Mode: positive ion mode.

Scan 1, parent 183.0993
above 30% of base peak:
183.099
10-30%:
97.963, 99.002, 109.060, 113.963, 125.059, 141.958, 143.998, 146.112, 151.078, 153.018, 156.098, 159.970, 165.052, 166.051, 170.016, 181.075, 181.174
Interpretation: Ion formula probably C6H11N6O+. The call may need more than this one scan. Much of the strong signal is not assigned to this ion. Eluted at 0.9 min.

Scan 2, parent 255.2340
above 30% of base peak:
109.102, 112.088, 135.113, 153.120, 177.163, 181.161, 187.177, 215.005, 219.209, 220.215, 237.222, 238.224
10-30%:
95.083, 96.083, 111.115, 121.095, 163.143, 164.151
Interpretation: Ion formula probably C16H31O2+. Much of the strong signal is not assigned to this ion. Eluted at 7.3 min.

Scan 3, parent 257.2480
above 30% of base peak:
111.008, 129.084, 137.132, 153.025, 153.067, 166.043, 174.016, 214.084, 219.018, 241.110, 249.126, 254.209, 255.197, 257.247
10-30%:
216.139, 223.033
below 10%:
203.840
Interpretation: Ion formula probably C16H33O2+. This ion alone may not settle the call. Much of the strong signal is not assigned to this ion. Eluted at 5.5 min.

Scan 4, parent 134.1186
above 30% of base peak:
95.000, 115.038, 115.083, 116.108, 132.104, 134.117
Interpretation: Ion formula probably C6H16NO2+. Eluted at 0.7 min.

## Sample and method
Source: Homo sapiens
Instrument: maXis
This injection: material: skin swab; method: electrospray ionization (positive), C18 reverse phase, maXis Impact; extract: ethanol-water (1:1); clinical group: healthy
Project: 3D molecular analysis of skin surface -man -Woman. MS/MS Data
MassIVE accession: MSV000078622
